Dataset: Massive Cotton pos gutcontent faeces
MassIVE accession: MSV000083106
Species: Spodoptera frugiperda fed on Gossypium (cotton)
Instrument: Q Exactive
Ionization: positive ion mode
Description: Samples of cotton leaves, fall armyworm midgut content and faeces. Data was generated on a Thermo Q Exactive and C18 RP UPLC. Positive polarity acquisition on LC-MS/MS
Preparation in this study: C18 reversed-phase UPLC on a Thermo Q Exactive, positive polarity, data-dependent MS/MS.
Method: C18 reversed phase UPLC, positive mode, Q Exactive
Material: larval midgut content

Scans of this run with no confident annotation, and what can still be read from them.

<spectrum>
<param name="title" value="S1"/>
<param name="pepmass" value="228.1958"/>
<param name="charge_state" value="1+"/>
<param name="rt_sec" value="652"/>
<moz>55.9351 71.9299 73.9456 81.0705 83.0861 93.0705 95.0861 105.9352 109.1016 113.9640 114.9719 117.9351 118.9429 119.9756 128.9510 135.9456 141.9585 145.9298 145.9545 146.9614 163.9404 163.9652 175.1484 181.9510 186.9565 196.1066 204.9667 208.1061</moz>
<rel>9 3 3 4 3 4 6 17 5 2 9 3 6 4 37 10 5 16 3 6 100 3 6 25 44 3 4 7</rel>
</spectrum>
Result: Likely inorganic or metal-containing ion.

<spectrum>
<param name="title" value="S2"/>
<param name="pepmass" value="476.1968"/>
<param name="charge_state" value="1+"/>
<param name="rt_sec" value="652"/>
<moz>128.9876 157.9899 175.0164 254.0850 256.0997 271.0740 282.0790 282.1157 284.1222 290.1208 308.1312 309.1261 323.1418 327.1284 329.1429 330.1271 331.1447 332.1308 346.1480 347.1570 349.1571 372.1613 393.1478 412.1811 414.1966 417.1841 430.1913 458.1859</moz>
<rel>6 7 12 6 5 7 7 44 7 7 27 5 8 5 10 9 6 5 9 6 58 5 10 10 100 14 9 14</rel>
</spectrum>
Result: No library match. Formula: undetermined.

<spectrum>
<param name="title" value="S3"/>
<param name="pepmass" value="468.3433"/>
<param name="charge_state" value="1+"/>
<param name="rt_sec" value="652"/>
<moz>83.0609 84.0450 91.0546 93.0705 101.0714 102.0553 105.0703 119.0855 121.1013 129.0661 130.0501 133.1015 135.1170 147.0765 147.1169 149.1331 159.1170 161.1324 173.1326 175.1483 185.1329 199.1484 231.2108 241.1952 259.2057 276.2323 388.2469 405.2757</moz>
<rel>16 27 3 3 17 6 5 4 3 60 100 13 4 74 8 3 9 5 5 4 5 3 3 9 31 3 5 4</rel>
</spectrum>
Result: Ion formula probably C25H46N3O5+.
Peak formulas, by exact mass: 83.0609 C4H7N2+; 84.0450 C4H6NO+; 101.0714 C4H9N2O+; 102.0553 C4H8NO2+; 105.0703 C8H9+; 119.0855 C9H11+; 129.0661 C5H9N2O2+; 130.0501 C5H8NO3+; 133.1015 C10H13+; 135.1170 C10H15+; 147.0765 C5H11N2O3+; 147.1169 C11H15+; 159.1170 C12H15+; 161.1324 C12H17+; 173.1326 C13H17+; 185.1329 C14H17+; 241.1952 C18H25+; 259.2057 C18H27O+; 405.2757 C23H37N2O4+ (loss of C2H9NO)

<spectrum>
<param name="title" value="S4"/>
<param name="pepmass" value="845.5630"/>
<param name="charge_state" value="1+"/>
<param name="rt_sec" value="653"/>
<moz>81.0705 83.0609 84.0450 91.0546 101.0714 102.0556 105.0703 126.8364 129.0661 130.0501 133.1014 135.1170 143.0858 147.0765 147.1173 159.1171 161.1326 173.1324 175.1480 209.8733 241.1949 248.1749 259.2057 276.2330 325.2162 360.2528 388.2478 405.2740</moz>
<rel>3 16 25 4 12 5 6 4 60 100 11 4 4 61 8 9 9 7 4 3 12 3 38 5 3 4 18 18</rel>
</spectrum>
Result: C46H77N4O10+; most likely C23H38N2O5 as [2M+H]+. No structure assigned. Likely class: Carboxylic acids and derivatives. Another ion of the same compound would help confirm this.
Peak formulas, by exact mass: 83.0609 C4H7N2+; 84.0450 C4H6NO+; 101.0714 C4H9N2O+; 102.0556 C4H8NO2+; 105.0703 C8H9+; 129.0661 C5H9N2O2+; 130.0501 C5H8NO3+; 133.1014 C10H13+; 135.1170 C10H15+; 147.0765 C5H11N2O3+; 147.1173 C11H15+; 159.1171 C12H15+; 161.1326 C12H17+; 173.1324 C13H17+; 175.1480 C13H19+; 241.1949 C18H25+; 259.2057 C18H27O+; 276.2330 C18H30NO+

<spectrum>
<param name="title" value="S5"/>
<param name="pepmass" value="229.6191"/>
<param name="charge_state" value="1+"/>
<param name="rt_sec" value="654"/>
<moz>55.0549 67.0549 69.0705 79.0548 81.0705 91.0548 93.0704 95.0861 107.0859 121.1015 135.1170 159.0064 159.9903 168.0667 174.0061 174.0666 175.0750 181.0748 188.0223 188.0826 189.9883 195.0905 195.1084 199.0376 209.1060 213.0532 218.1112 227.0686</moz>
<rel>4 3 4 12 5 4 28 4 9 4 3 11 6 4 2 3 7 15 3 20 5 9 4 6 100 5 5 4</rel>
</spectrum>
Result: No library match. Formula: undetermined.

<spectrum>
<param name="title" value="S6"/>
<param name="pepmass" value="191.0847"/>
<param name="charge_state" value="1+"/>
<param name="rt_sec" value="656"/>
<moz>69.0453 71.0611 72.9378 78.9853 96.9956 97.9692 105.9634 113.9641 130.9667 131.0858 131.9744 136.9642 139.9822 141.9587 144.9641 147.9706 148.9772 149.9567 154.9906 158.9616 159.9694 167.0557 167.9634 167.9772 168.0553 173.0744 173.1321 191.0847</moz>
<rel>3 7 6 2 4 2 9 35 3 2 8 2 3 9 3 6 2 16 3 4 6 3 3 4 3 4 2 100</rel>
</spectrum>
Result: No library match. Formula: undetermined. Neutral losses: H2O to 173.0744. Low-mass fragments fit 71.0611 C3H7N2+, 69.0453 C3H5N2+.

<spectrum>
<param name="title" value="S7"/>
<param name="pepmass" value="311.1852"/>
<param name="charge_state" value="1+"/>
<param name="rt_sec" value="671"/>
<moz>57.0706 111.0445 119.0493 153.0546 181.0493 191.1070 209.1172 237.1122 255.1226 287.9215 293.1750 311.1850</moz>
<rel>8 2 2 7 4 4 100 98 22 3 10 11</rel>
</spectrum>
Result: C17H27O5+; most likely C17H26O5 as [M+H]+. No structure assigned.
Peak formulas, by exact mass: 57.0706 C4H9+; 153.0546 C8H9O3+ (loss of C9H18O2); 191.1070 C12H15O2+ (loss of C5H12O3); 209.1172 C12H17O3+ (loss of C5H10O2); 237.1122 C13H17O4+ (loss of C4H10O); 255.1226 C13H19O5+ (loss of C4H8); 293.1750 C17H25O4+ (loss of H2O); 311.1850 C17H27O5+ (precursor)

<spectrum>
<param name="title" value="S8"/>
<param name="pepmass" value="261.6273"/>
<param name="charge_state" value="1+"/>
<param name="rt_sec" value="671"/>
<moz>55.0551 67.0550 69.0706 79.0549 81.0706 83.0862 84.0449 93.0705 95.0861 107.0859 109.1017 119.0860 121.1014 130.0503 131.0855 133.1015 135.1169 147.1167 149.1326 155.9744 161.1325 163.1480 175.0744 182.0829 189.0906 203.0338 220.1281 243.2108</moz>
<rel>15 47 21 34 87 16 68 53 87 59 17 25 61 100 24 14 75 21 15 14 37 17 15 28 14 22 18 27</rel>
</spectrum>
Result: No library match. Formula: undetermined.

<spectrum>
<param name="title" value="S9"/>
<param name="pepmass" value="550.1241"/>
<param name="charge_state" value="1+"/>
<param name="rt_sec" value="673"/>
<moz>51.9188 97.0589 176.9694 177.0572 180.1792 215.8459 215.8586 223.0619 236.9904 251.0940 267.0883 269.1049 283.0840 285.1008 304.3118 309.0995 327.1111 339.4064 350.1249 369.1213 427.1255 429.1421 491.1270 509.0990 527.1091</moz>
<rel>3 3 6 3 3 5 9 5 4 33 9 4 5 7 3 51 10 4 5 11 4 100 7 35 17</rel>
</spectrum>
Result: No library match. Candidate ion formulas, none certain: C25H23F3N3O6S+ (84% of fragment height).

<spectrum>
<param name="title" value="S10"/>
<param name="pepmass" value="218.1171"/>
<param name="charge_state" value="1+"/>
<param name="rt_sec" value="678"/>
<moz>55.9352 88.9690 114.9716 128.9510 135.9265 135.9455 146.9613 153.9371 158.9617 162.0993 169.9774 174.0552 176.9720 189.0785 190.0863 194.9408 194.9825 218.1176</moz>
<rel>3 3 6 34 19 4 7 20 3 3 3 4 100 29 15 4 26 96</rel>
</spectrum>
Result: Ion formula probably C13H16NO2+. Much of the strong signal is not assigned to this ion.

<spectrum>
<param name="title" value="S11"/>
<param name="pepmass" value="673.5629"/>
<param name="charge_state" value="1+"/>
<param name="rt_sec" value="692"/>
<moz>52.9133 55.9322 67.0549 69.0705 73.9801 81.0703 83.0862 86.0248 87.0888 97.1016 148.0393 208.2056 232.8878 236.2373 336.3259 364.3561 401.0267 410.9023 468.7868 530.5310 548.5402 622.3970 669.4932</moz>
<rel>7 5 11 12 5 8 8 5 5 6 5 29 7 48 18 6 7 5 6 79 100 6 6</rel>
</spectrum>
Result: C38H78N2O5P+; most likely C38H77N2O5P as [M+H]+. No structure assigned.
Peak formulas, by exact mass: 67.0549 C5H7+; 69.0705 C5H9+; 81.0703 C6H9+; 83.0862 C6H11+; 86.0248 C3H4NO2+; 97.1016 C7H13+; 148.0393 C8H6NO2+; 236.2373 C16H30N+; 530.5310 C36H68NO+ (loss of C2H10NO4P); 548.5402 C36H70NO2+ (loss of C2H8NO3P)
Candidates for C38H77N2O5P [M+H]+, with the chance of each: CCCCCCCCCCCC=CC(O)C(COP(=O)(O)CCN)NC(=O)CCCCCCCCCCCCCCCCCCC (in silico) (15%); CCCCCCCCCC=CC(O)C(COP(=O)(O)CCN)NC(=O)CCCCCCCCCCCCCCCCCCCCC (in silico) (3%); none of these (82%)

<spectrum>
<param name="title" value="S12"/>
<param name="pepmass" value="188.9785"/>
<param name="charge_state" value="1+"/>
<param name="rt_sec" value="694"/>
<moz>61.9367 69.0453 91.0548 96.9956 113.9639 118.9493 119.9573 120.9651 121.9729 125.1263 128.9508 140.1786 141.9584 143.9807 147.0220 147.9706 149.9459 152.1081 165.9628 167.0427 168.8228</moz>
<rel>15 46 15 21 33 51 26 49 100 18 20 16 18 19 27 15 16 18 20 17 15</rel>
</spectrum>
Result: Likely inorganic or metal-containing ion.

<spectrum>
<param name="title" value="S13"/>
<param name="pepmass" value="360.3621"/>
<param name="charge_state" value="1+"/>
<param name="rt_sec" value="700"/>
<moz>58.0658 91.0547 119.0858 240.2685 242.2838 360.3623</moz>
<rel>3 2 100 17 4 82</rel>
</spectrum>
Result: Tentatively (4-ethylphenyl)methyl-dimethyl-tetradecylazanium, CCCCCCCCCCCCCC[N+](C)(C)Cc1ccc(CC)cc1 or a related isomer (C25H46N, [M]+). Likely class: Benzene and substituted derivatives.
Peak formulas, by exact mass: 119.0858 C9H11+; 240.2685 C16H34N+ (loss of C9H12); 360.3623 C25H46N+ (precursor)
Candidates for C25H46N [M]+, with the chance of each: (4-ethylphenyl)methyl-dimethyl-tetradecylazanium, CCCCCCCCCCCCCC[N+](C)(C)Cc1ccc(CC)cc1 (37%); none of these (63%)

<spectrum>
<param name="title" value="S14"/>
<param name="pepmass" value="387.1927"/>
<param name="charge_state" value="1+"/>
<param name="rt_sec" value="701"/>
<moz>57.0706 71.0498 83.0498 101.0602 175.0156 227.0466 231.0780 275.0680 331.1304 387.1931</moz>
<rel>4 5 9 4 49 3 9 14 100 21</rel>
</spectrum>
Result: Ion formula probably C21H27N2O5+.
Peak formulas, by exact mass: 57.0706 C4H9+; 71.0498 C4H7O+; 83.0498 C5H7O+; 101.0602 C5H9O2+; 231.0780 C12H11N2O3+ (loss of C9H16O2); 275.0680 C13H11N2O5+ (loss of C8H16); 331.1304 C17H19N2O5+ (loss of C4H8); 387.1931 C21H27N2O5+ (precursor)

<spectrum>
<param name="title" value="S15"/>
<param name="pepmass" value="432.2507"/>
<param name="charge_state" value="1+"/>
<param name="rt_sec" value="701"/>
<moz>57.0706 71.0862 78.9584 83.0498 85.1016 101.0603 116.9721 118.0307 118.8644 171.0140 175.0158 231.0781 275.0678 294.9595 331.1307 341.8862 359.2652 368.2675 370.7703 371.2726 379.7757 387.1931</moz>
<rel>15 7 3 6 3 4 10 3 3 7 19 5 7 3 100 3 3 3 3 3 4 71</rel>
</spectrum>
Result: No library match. Candidate ion formulas, none certain: C21H39NO6P+ (67% of fragment height). Neutral losses: C2H7N to 387.1931. Low-mass fragments fit 83.0498 C5H7O+, 71.0862 C5H11+, 57.0706 C4H9+.

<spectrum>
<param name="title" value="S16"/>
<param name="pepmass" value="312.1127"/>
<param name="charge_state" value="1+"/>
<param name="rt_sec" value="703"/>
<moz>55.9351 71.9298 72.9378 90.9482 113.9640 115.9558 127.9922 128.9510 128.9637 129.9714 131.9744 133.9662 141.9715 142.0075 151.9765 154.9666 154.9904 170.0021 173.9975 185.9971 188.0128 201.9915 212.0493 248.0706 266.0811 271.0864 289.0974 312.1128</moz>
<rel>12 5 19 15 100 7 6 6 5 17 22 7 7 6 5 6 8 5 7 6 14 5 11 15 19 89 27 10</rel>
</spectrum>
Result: Reads as iron adduct ion (FeC13H24N2O3+).

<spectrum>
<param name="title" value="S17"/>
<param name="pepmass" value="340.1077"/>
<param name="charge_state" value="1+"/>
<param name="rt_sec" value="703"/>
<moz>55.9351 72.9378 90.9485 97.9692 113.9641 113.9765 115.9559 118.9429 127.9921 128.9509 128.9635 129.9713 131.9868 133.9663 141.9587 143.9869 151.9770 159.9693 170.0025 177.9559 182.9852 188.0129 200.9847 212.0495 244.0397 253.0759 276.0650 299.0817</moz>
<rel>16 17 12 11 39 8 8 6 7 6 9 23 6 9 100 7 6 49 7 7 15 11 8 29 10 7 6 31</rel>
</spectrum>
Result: Reads as iron adduct ion (FeC14H24N2O4+).

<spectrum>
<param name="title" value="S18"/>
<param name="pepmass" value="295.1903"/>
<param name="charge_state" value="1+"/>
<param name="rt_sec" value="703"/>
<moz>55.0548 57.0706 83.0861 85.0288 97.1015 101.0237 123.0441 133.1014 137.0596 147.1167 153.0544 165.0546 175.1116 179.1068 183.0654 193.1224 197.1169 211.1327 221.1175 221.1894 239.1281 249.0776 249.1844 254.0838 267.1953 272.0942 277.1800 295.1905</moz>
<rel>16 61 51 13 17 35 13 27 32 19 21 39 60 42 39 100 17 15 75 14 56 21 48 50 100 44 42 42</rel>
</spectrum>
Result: Composition C17H27O4+; not identified further.
Peak formulas, by exact mass: 55.0548 C4H7+; 57.0706 C4H9+; 83.0861 C6H11+; 85.0288 C4H5O2+; 97.1015 C7H13+ (loss of C10H14O4); 101.0237 C4H5O3+ (loss of C13H22O); 123.0441 C7H7O2+ (loss of C10H20O2); 133.1014 C10H13+ (loss of C7H14O4); 137.0596 C8H9O2+ (loss of C9H18O2); 147.1167 C11H15+ (loss of C6H12O4); 153.0544 C8H9O3+ (loss of C9H18O); 165.0546 C9H9O3+ (loss of C8H18O); 175.1116 C12H15O+ (loss of C5H12O3); 179.1068 C11H15O2+ (loss of C6H12O2); 183.0654 C9H11O4+ (loss of C8H16); 193.1224 C12H17O2+ (loss of C5H10O2); 197.1169 C11H17O3+ (loss of C6H10O); 211.1327 C12H19O3+ (loss of C5H8O); 221.1175 C13H17O3+ (loss of C4H10O); 239.1281 C13H19O4+ (loss of C4H8); 277.1800 C17H25O3+ (loss of H2O); 295.1905 C17H27O4+ (precursor)

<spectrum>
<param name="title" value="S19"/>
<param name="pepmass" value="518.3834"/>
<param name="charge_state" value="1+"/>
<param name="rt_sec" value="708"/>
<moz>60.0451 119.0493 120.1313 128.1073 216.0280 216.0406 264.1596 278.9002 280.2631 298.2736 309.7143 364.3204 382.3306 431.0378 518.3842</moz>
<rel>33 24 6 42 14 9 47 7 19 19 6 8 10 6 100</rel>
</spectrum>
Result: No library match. Formula: undetermined. Low-mass fragments fit 128.1073 C7H14NO+, 60.0451 C2H6NO+.
